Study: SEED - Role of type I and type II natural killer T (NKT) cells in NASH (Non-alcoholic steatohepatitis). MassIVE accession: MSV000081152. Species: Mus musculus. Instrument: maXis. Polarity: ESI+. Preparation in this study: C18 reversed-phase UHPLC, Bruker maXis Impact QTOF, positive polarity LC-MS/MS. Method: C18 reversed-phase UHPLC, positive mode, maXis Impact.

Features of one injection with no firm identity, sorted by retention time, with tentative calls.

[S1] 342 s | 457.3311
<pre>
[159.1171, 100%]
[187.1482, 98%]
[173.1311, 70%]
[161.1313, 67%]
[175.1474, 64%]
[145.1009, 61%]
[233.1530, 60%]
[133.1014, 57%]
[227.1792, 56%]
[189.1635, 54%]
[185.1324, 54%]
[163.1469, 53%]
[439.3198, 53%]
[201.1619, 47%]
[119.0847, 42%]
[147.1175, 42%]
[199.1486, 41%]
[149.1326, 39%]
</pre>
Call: C29H45O4+; most likely C29H44O4 as [M+H]+. No structure assigned.
Ranked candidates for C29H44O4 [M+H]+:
- 30-Norhederagenin, C=C1CCC2(C(=O)O)CCC3(C)C(=CCC4C5(C)CCC(O)C(C)(CO)C5CCC43C)C2C1 (17%)
- other (83%)
Fragment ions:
- 439.3198 = C29H43O3+ (H2O lost)
- 233.1530 = C15H21O2+
- 227.1792 = C17H23+
- 199.1486 = C15H19+
- 189.1635 = C14H21+
- 187.1482 = C14H19+
- 185.1324 = C14H17+
- 175.1474 = C13H19+
- 159.1171 = C12H15+
- 149.1326 = C11H17+
- 147.1175 = C11H15+
- 145.1009 = C11H13+
- 133.1014 = C10H13+
- 119.0847 = C9H11+

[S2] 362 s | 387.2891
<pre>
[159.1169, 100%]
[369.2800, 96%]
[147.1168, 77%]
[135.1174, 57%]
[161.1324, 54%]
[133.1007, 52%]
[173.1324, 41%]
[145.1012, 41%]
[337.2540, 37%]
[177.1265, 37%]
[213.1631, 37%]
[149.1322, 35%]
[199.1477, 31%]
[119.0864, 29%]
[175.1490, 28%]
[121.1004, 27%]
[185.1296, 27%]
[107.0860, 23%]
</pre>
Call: [M+H-2H2O]+ of C25H42O5; probably COC(=O)CCC(C)C1CCC2C3C(O)C(O)C4CC(O)CCC4(C)C3CCC12C or a near isomer. Likely class: Steroids and steroid derivatives.
Ranked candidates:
- COC(=O)CCC(C)C1CCC2C3C(O)C(O)C4CC(O)CCC4(C)C3CCC12C as [M+H-2H2O]+ (23%)
- COC(=O)CCC(C)C1CCC2C3C(O)CC4(O)CC(O)CCC4(C)C3CCC12C as [M+H-2H2O]+ (8%)
- COC(=O)CCC(C)C1CCC2C3CC(=O)C4CC(O)CCC4(C)C3CCC12C as [M+H-H2O]+ (4%)
- other (65%)
Fragment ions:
- 369.2800 = C25H37O2+ (H2O lost)
- 213.1631 = C16H21+
- 199.1477 = C15H19+
- 177.1265 = C12H17O+
- 175.1490 = C13H19+
- 173.1324 = C13H17+
- 161.1324 = C12H17+
- 159.1169 = C12H15+
- 149.1322 = C11H17+
- 147.1168 = C11H15+
- 145.1012 = C11H13+
- 135.1174 = C10H15+
- 133.1007 = C10H13+
- 121.1004 = C9H13+
- 119.0864 = C9H11+
- 107.0860 = C8H11+

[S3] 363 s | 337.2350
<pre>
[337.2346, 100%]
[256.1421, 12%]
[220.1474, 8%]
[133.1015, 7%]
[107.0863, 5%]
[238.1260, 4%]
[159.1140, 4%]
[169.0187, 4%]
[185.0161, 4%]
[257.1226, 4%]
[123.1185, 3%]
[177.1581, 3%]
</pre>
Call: Composition C18H34NaO4+; not identified further. Another ion of the same compound would help confirm this.

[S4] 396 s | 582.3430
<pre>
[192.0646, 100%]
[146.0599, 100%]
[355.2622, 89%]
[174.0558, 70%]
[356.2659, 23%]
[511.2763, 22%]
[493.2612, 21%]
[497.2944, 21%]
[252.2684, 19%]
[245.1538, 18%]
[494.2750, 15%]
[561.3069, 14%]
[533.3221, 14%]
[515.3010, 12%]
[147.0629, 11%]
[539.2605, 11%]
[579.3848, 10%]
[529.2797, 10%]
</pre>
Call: C34H48NO7+; most likely C34H47NO7 as [M+H]+. No structure assigned.
Ranked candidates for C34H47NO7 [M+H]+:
- CC(CCC(=O)O)C1CCC2C3C(O)CC4CC(OC(=O)CC5C(=O)Nc6ccccc65)CCC4(C)C3CC(O)C12C (in silico) (22%)
- other (78%)
Fragment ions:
- 515.3010 = C30H43O7+ (C4H5N lost)
- 355.2622 = C24H35O2+
- 252.2684 = C17H34N+
- 245.1538 = C16H21O2+
- 192.0646 = C10H10NO3+
- 174.0558 = C10H8NO2+
- 146.0599 = C9H8NO+

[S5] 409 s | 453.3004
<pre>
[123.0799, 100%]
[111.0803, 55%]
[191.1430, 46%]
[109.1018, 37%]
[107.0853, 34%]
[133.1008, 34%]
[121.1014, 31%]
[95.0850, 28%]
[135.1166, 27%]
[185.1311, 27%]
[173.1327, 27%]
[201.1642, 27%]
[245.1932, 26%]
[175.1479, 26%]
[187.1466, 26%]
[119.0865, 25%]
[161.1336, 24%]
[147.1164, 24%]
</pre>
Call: Composition C29H41O4+; not identified further. This scan alone may not settle the call.
Fragment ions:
- 201.1642 = C15H21+
- 191.1430 = C13H19O+
- 175.1479 = C13H19+
- 173.1327 = C13H17+
- 147.1164 = C11H15+
- 135.1166 = C10H15+
- 133.1008 = C10H13+
- 123.0799 = C8H11O+
- 121.1014 = C9H13+
- 119.0865 = C9H11+
- 111.0803 = C7H11O+
- 109.1018 = C8H13+
- 107.0853 = C8H11+
- 95.0850 = C7H11+

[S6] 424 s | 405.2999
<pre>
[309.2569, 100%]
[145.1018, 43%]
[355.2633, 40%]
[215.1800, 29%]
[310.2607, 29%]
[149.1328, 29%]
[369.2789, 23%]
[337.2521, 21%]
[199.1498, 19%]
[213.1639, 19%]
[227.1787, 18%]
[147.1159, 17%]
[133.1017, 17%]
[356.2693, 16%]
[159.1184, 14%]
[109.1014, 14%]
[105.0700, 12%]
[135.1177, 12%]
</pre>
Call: [M+H]+ of C25H40O4; best candidate, uncertain: methyl (3alpha)-3-hydroxy-12-oxocholan-24-oate, COC(=O)CCC(C)C1CCC2C3CCC4CC(O)CCC4(C)C3CC(=O)C12C. Likely class: Steroids and steroid derivatives.
Ranked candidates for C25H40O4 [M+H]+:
- methyl (3alpha)-3-hydroxy-12-oxocholan-24-oate, COC(=O)CCC(C)C1CCC2C3CCC4CC(O)CCC4(C)C3CC(=O)C12C (51%)
- COC1CCC2(C)C(CCC3C2CC(=O)C2(C)C(C(C)CCC(=O)O)CCC32)C1 (9%)
- COC(=O)CCC(C)C1CCC2C3CCC4CCCCC4(C)C3C(O)C(=O)C12C (8%)
- COC(=O)CCC(C)C1CCC2C3C(=O)CC4CC(O)CCC4(C)C3CCC12C (4%)
- other (28%)
Fragment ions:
- 369.2789 = C25H37O2+ (2 H2O lost)
- 355.2633 = C24H35O2+ (CH6O2 lost)
- 337.2521 = C24H33O+ (CH8O3 lost)
- 309.2569 = C23H33+ (C2H8O4 lost)
- 227.1787 = C17H23+
- 215.1800 = C16H23+
- 213.1639 = C16H21+
- 149.1328 = C11H17+
- 147.1159 = C11H15+
- 145.1018 = C11H13+
- 135.1177 = C10H15+
- 133.1017 = C10H13+
- 109.1014 = C8H13+
- 105.0700 = C8H9+

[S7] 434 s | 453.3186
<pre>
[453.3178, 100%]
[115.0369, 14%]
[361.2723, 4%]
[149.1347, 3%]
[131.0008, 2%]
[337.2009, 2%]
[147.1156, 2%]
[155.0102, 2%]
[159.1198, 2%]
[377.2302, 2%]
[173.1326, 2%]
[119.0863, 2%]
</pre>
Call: C24H46NaO6+; most likely C24H46O6 as [M+Na]+. No structure assigned.
Fragment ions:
- 453.3178 = C24H46NaO6+ (precursor)
- 173.1326 = C13H17+
- 119.0863 = C9H11+
- 115.0369 = C3H8NaO3+

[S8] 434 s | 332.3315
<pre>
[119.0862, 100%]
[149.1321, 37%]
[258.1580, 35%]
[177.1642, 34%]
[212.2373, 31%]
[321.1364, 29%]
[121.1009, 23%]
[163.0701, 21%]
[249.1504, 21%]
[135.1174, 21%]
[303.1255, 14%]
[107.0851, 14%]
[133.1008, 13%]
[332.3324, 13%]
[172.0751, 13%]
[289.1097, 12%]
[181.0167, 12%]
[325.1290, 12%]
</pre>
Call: Ion formula probably C23H42N+.
Fragment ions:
- 332.3324 = C23H42N+ (precursor)
- 212.2373 = C14H30N+
- 177.1642 = C13H21+
- 149.1321 = C11H17+
- 135.1174 = C10H15+
- 133.1008 = C10H13+
- 121.1009 = C9H13+
- 119.0862 = C9H11+
- 107.0851 = C8H11+

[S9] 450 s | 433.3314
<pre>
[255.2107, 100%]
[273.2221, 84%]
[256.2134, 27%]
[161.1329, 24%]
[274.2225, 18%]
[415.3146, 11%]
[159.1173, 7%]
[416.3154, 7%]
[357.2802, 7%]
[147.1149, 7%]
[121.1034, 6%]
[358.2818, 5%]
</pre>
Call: Tentatively Barbourgenin, CC1C2C(CC3C4CCC5CC(O)CCC5(C)C4CCC32C)OC12CCC(CO)CO2 or a related isomer (C27H44O4, [M+H]+).
Fragment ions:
- 357.2802 = C24H37O2+ (C3H8O2 lost)
- 273.2221 = C19H29O+
- 255.2107 = C19H27+
- 161.1329 = C12H17+
- 159.1173 = C12H15+

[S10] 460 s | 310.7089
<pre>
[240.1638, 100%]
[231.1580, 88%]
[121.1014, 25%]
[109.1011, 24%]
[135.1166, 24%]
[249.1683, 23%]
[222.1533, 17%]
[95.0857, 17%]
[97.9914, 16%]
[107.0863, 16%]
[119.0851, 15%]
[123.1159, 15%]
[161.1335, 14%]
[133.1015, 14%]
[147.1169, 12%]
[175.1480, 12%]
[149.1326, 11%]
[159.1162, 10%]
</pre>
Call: Low-mass fragments fit 109.1011 C8H13+, 95.0857 C7H11+.

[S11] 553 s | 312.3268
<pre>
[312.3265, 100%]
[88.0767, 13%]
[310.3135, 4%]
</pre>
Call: C20H42NO+; most likely C20H41NO as [M+H]+. No structure assigned. This scan alone may not settle the call.
Ranked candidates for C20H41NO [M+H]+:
- N-hexadecylbutanamide, CCCCCCCCCCCCCCCCNC(=O)CCC (13%)
- N-hexadecyl-2-methylpropanamide, CCCCCCCCCCCCCCCCNC(=O)C(C)C (5%)
- 4-hexadecylmorpholine, CCCCCCCCCCCCCCCCN1CCOCC1 (4%)
- other (78%)
Fragment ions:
- 312.3265 = C20H42NO+ (precursor)
- 88.0767 = C4H10NO+

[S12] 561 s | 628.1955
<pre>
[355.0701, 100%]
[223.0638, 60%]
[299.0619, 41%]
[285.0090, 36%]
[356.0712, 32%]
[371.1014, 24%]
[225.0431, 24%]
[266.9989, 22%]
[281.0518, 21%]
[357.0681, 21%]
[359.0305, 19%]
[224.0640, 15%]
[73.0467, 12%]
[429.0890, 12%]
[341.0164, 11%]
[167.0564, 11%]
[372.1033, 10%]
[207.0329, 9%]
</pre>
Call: Low-mass fragments fit 167.0564 C6H7N4O2+.

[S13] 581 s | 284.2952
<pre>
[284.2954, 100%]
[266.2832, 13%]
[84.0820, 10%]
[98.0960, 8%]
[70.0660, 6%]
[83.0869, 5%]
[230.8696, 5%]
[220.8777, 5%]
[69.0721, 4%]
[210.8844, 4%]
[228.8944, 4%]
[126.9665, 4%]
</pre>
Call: C18H38NO+; most likely C18H37NO as [M+H]+. No structure assigned.

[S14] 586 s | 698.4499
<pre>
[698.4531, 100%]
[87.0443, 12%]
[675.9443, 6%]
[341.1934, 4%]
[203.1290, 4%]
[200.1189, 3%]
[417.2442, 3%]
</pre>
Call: Likely siloxane background ion. This scan alone may not settle the call.

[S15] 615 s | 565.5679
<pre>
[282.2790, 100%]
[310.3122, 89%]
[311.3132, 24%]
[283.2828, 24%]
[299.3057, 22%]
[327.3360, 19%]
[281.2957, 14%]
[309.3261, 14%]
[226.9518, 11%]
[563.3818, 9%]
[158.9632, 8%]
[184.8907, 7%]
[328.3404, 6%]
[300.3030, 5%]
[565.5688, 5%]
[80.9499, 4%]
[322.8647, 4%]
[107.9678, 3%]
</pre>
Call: Ion formula probably C36H73N2O2+. The call may need more than this one scan.
Ranked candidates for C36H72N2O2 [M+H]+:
- N-[2-(hexadecanoylamino)ethyl]octadecanamide, CCCCCCCCCCCCCCCCCC(=O)NCCNC(=O)CCCCCCCCCCCCCCC (11%)
- CCCCCCCCCCCCCCCC(=O)NCCN(CC)C(=O)CCCCCCCCCCCCCCC (in silico) (5%)
- other (84%)
Fragment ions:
- 565.5688 = C36H73N2O2+ (precursor)
- 327.3360 = C20H43N2O+
- 309.3261 = C20H41N2+
- 299.3057 = C18H39N2O+
- 282.2790 = C18H36NO+
- 281.2957 = C18H37N2+

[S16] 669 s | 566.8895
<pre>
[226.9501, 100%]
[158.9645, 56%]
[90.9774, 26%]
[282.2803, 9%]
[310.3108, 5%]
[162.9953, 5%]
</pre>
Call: Likely inorganic or metal-containing ion.

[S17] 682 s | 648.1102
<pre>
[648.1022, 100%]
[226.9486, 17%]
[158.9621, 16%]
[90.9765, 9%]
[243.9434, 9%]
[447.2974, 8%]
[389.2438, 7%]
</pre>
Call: Likely inorganic or metal-containing ion.

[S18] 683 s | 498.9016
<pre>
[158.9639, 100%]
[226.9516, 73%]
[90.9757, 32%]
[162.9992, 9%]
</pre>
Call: Likely salt cluster ion: C7H3O10F6Na6+.

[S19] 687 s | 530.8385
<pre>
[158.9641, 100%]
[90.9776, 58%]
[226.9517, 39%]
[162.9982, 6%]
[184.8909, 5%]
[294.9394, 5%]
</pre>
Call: Likely salt cluster ion: C5H9O12Cl2Na7K+.

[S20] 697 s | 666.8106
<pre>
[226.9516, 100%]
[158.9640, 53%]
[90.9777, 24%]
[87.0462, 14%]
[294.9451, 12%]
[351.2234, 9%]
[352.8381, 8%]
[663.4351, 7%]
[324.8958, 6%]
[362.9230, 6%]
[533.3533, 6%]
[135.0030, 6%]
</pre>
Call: Likely inorganic or metal-containing ion.

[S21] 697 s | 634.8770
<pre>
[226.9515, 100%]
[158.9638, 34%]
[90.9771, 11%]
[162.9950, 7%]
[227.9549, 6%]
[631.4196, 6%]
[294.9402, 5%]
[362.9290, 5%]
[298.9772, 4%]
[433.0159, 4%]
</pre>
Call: Likely inorganic or metal-containing ion.

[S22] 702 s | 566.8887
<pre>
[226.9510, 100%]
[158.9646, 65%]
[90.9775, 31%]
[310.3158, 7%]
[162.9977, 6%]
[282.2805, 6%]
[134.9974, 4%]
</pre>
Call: Likely inorganic or metal-containing ion.

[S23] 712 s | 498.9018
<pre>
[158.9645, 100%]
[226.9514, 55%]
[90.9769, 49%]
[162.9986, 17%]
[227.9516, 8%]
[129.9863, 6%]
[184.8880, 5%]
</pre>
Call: Likely salt cluster ion: C7H3O10F6Na6+.

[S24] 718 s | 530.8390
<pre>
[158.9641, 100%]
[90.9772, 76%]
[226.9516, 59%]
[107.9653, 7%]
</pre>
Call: Likely salt cluster ion: C5H9O12Cl2Na7K+.

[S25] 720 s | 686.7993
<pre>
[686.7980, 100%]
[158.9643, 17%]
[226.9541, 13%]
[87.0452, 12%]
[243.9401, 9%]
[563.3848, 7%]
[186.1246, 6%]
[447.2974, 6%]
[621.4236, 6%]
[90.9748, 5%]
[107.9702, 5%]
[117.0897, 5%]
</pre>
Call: Likely inorganic or metal-containing ion. This scan alone may not settle the call.
